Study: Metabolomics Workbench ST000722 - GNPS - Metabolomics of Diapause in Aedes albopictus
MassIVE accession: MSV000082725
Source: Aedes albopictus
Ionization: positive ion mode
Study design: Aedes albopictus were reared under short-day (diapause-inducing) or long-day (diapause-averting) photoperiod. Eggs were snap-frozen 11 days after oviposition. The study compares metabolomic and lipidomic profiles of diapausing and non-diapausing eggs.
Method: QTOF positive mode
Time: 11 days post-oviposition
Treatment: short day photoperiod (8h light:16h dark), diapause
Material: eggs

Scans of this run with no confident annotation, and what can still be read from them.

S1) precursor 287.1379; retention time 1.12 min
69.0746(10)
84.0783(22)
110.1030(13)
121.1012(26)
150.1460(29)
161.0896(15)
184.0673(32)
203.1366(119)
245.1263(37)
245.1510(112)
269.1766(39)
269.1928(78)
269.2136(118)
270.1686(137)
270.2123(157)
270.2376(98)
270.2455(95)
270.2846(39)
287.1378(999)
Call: Precursor loses C2H2O to 245.1263. Small ions: 121.1012 C9H13+. No formula scored well. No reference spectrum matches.

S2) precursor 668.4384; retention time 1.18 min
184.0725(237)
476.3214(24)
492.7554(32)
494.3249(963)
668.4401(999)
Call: Formula candidates: C36H62NO10+ (score 0.10, explains 75%). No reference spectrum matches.

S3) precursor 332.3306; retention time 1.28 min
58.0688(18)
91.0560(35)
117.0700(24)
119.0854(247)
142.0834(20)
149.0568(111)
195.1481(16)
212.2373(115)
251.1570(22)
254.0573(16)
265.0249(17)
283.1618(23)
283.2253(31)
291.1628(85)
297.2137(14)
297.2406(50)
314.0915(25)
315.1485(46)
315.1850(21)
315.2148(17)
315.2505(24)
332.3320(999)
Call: Likely Benzyl-dimethyl-tetradecylammonium, CCCCCCCCCCCCCC[N+](C)(C)Cc1ccccc1 or a close isomer (C23H42N, [M]+).

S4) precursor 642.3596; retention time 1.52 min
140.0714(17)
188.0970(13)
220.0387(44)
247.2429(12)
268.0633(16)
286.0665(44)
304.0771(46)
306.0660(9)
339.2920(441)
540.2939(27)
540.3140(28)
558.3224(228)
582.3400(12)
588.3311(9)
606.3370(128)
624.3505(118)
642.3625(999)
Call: Precursor loses H2O to 624.3505, 2 H2O to 606.3370. Formula candidates: C29H57NO12P+ (score 0.46, explains 94%); C36H52NO9+ (score 0.39, explains 88%). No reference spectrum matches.

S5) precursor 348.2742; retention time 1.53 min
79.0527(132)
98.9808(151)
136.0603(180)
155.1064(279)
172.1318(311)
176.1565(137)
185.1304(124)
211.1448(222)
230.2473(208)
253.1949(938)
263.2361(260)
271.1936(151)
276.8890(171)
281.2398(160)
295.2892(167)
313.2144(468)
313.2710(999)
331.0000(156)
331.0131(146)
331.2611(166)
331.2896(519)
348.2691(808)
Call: No formula scored well. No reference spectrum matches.

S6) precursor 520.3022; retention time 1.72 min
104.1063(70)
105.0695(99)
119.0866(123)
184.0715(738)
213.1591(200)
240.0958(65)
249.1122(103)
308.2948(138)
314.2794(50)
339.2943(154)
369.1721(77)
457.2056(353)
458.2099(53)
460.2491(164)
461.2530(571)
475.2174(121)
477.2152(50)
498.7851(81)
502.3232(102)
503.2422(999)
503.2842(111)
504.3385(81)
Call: Small ions: 105.0695 C8H9+, 104.1063 C5H14NO+. No formula scored well. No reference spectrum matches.

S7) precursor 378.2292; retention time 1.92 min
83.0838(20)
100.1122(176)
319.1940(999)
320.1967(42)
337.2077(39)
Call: Small ions: 100.1122 C6H14N+. No formula scored well. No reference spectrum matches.

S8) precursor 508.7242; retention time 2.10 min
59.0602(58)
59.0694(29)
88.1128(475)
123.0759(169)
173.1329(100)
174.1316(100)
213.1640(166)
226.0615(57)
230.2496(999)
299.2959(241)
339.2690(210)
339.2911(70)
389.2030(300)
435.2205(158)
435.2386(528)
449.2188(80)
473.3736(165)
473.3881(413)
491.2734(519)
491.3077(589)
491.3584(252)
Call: Small ions: 173.1329 C13H17+, 88.1128 C5H14N+, 59.0602 C2H7N2+. No formula scored well. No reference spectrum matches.

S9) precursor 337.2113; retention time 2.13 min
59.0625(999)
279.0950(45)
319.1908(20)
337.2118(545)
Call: Tentative composition C18H29N2O4+. Much of the strong signal is not assigned to this ion.

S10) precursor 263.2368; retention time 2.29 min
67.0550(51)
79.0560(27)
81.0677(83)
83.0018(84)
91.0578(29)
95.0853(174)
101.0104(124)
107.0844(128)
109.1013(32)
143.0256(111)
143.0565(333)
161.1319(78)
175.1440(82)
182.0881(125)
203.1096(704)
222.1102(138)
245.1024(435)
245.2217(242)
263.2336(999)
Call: Tentative composition C18H31O+.

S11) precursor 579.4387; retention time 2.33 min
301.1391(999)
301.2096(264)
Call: Tentative composition C36H60NaO4+. Confidence 0.86.
Assigned peaks: 301.1391 C16H22NaO4+

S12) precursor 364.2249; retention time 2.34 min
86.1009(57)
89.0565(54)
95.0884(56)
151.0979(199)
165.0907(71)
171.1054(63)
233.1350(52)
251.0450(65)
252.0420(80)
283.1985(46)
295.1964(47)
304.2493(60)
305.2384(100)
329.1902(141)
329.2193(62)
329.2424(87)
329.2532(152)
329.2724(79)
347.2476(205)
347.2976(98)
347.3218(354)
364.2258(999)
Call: No formula scored well. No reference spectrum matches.

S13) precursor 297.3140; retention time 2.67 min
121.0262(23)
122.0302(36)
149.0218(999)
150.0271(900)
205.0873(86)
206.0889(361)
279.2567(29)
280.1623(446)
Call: Tentative composition C20H41O+. Another ion of the same compound would help confirm this. Much of the strong signal is not assigned to this ion.

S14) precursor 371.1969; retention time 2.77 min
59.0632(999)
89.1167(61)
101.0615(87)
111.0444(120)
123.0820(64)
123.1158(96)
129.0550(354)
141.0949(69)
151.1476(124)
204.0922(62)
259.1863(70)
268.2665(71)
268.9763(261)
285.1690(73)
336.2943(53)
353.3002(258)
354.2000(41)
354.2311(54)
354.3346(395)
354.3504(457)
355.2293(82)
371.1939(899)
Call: Small ions: 151.1476 C11H19+, 129.0550 C6H9O3+, 111.0444 C6H7O2+. No formula scored well. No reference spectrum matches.

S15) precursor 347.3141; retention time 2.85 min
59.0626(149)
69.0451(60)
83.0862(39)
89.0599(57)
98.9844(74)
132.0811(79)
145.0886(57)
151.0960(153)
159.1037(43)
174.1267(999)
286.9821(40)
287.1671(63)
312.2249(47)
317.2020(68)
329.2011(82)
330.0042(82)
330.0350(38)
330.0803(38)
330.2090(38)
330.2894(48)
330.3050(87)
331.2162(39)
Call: Small ions: 132.0811 C9H10N+, 89.0599 C4H9O2+, 69.0451 C3H5N2+. No formula scored well. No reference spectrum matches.

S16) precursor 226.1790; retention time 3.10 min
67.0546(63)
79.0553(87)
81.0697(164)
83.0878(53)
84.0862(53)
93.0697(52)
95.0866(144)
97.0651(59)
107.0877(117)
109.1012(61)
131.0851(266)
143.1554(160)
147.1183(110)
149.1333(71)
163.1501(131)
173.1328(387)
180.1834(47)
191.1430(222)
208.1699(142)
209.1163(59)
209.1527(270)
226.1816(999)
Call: Precursor loses NH3 to 209.1527. Formula candidates: C13H24NO2+ (score 0.82, explains 60%). If C13H24NO2+: main product ions: 209.1527 C13H21O2+, 208.1699 C13H22NO+, 191.1430 C13H19O+, 173.1328 C13H17+, 149.1333 C11H17+, 131.0851 C10H11+, 109.1012 C8H13+, 97.0651 C6H9O+, 93.0697 C7H9+, 81.0697 C6H9+, 67.0546 C5H7+. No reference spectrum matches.

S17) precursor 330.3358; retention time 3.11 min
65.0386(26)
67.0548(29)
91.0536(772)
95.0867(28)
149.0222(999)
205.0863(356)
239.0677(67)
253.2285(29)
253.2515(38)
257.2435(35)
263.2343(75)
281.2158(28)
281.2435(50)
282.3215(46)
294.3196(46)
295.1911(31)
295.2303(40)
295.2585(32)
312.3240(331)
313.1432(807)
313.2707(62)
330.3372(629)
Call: Tentative composition C20H44NO2+. Much of the strong signal is not assigned to this ion.

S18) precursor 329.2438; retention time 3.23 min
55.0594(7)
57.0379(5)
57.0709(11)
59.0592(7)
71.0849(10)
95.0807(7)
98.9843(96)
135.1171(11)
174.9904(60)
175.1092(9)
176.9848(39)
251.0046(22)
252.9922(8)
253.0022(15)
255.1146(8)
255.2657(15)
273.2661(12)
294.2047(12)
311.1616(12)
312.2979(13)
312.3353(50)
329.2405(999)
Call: Precursor loses H2O + NH3 to 294.2047. Small ions: 135.1171 C10H15+, 71.0849 C5H11+, 59.0592 C2H7N2+. No formula scored well. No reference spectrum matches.

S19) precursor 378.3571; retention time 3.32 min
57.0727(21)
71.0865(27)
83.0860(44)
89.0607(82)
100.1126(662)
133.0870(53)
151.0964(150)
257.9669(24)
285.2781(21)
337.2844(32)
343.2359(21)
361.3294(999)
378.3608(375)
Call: Tentative composition C21H48NO4+. Confidence 0.65.
Assigned peaks: 83.0860 C6H11+; 151.0964 C6H15O4+; 361.3294 C21H45O4+; 378.3608 C21H48NO4+ precursor

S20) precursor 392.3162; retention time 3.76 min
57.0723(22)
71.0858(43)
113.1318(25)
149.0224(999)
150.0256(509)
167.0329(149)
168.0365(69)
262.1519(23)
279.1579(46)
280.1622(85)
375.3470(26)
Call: Tentative composition C24H42NO3+. The call may need more than this one scan. Confidence 0.76.
Assigned peaks: 71.0858 C5H11+; 149.0224 C8H5O3+

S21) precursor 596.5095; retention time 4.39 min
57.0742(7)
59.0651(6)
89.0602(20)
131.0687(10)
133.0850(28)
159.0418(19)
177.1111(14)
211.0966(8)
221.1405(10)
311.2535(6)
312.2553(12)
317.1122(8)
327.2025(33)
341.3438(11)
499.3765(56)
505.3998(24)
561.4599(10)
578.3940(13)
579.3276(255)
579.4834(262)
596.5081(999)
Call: Precursor loses NH3 to 579.4834. Small ions: 89.0602 C4H9O2+. No formula scored well. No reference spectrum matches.

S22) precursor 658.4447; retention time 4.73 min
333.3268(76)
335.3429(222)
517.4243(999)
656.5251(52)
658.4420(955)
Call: Tentative composition C35H65NO8P+. Class: Glycerophospholipids. Confidence 0.83.
Assigned peaks: 517.4243 C33H57O4+; 658.4420 C35H65NO8P+ precursor
